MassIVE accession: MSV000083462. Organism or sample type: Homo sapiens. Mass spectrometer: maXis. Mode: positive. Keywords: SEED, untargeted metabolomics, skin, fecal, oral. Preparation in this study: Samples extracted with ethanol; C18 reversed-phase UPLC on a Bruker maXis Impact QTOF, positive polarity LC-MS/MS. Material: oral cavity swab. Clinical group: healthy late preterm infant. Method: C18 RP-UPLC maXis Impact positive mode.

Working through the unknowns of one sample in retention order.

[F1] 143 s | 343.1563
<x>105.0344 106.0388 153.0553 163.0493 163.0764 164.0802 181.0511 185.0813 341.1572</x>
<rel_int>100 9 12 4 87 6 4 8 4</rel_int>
<ion>"C7H5O+" "" "C8H9O3+ (loss of C12H14O2)" "" "C10H11O2+ (loss of C10H12O3)" "" "C9H9O4+ (loss of C11H14O)" "C9H13O4+ (loss of C11H10O)" ""</ion>
[M+H]+ of C20H22O5; best candidate, uncertain: Di(propylene glycol) dibenzoate, CC(COCC(C)OC(=O)c1ccccc1)OC(=O)c1ccccc1. Likely class: Benzene and substituted derivatives.
Candidates for C20H22O5 [M+H]+, with the chance of each: Di(propylene glycol) dibenzoate, CC(COCC(C)OC(=O)c1ccccc1)OC(=O)c1ccccc1 (59%) | 2-(2-benzoyloxypropoxy)propyl benzoate, CC(COC(=O)c1ccccc1)OCC(C)OC(=O)c1ccccc1 (11%) | 3-(3-benzoyloxypropoxy)propyl benzoate, O=C(OCCCOCCCOC(=O)c1ccccc1)c1ccccc1 (10%) | 2-(1-benzoyloxypropan-2-yloxy)propyl benzoate, CC(COC(=O)c1ccccc1)OC(C)COC(=O)c1ccccc1 (9%) | other (11%)

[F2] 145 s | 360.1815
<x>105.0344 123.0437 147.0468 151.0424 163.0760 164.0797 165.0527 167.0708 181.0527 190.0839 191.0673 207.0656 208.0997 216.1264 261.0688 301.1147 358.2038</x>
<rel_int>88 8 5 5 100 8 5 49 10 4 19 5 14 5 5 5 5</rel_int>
<ion>"C7H5O+" "C7H7O2+" "C9H7O2+" "" "C10H11O2+ (loss of C10H15NO3)" "" "" "C9H11O3+ (loss of C11H15NO2)" "" "" "" "C11H11O4+ (loss of C9H15NO)" "C11H14NO3+ (loss of C9H12O2)" "C10H18NO4+ (loss of C10H8O)" "" "" ""</ion>
Tentatively Di(propylene glycol) dibenzoate, CC(COCC(C)OC(=O)c1ccccc1)OC(=O)c1ccccc1 or a related isomer (C20H22O5, [M+NH4]+).
Candidates for C20H22O5 [M+NH4]+, with the chance of each: Di(propylene glycol) dibenzoate, CC(COCC(C)OC(=O)c1ccccc1)OC(=O)c1ccccc1 (48%) | 2-(2-benzoyloxypropoxy)propyl benzoate, CC(COC(=O)c1ccccc1)OCC(C)OC(=O)c1ccccc1 (3%) | other (49%)

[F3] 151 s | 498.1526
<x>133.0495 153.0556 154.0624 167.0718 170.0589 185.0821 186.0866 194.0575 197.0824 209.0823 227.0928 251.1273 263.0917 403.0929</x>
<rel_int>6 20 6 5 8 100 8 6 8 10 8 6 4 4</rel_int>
<ion>"C5H9O4+" "C8H9O3+" "" "C9H11O3+" "" "C9H13O4+" "" "" "C10H13O4+" "C11H13O4+" "" "" "" ""</ion>
Tentative composition C19H29N3NaO9S+. This ion alone may not settle the call.

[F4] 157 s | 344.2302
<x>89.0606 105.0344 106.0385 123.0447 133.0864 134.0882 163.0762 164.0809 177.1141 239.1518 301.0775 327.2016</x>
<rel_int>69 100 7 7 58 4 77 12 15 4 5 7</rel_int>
<ion>"C4H9O2+ (piece *CCOCCO)" "C7H5O+" "" "C7H7O2+" "C6H13O3+ (piece *CCOCCOCCO)" "" "C10H11O2+ (loss of C4H23NO6)" "" "C8H17O4+ (piece *CCOCCOCCOCCO)" "C10H23O6+ (piece *OCCOCCOCCOCCOCCO)" "" "C14H31O8+ (loss of NH3)"</ion>
[M+NH4]+ of C14H30O8, probably heptaethylene glycol, OCCOCCOCCOCCOCCOCCOCCO. Likely class: Organooxygen compounds.
Candidates for C14H30O8 [M+NH4]+, with the chance of each: heptaethylene glycol, OCCOCCOCCOCCOCCOCCOCCO (88%) | other (12%)

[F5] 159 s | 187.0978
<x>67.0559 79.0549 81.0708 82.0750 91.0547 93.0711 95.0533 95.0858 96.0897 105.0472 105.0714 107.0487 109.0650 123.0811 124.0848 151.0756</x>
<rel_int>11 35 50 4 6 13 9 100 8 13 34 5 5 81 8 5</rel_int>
<ion>"C5H7+ (loss of C4H8O4)" "C6H7+ (loss of C3H8O4)" "C6H9+ (loss of C3H6O4)" "" "C7H7+ (loss of C2H8O4)" "C7H9+ (loss of C2H6O4)" "" "C7H11+ (loss of C2H4O4)" "" "" "C8H9+ (loss of CH6O4)" "C7H7O+ (loss of C2H8O3)" "C7H9O+ (loss of C2H6O3)" "C8H11O+ (loss of CH2O2 + H2O)" "" "C9H11O2+ (loss of 2 H2O)"</ion>
Ion C9H15O4+, likely [M+H]+ of C9H14O4; structure open. A better scan would help confirm this.

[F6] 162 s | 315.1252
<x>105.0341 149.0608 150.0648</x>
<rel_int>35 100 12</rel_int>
<ion>"C7H5O+" "C9H9O2+ (loss of C9H10O3)" ""</ion>
Likely Diethylene glycol dibenzoate, O=C(OCCOCCOC(=O)c1ccccc1)c1ccccc1 or a close isomer (C18H18O5, [M+H]+).
Candidates for C18H18O5 [M+H]+, with the chance of each: Diethylene glycol dibenzoate, O=C(OCCOCCOC(=O)c1ccccc1)c1ccccc1 (48%) | other (52%)

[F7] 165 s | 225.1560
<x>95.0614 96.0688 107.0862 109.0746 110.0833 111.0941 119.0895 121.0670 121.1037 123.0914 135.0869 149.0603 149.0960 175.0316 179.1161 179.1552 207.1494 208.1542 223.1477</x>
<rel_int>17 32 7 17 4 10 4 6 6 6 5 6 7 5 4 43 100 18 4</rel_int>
Unassigned.

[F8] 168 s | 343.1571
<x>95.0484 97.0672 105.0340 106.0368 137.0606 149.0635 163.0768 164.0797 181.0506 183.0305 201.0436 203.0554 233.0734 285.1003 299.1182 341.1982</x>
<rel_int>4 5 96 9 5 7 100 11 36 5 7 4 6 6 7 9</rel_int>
<ion>"C6H7O+" "C6H9O+" "C7H5O+" "" "C8H9O2+" "" "C10H11O2+ (loss of C10H12O3)" "" "C9H9O4+ (loss of C11H14O)" "C8H7O5+ (loss of C12H16)" "" "" "" "" "" ""</ion>
Ion C20H23O5+, likely [M+H]+ of C20H22O5; structure open. A better scan would help confirm this.
Candidates for C20H22O5 [M+H]+, with the chance of each: Di(propylene glycol) dibenzoate, CC(COCC(C)OC(=O)c1ccccc1)OC(=O)c1ccccc1 (25%) | 2-(2-benzoyloxypropoxy)propyl benzoate, CC(COC(=O)c1ccccc1)OCC(C)OC(=O)c1ccccc1 (15%) | 3-(3-benzoyloxypropoxy)propyl benzoate, O=C(OCCCOCCCOC(=O)c1ccccc1)c1ccccc1 (7%) | other (53%)
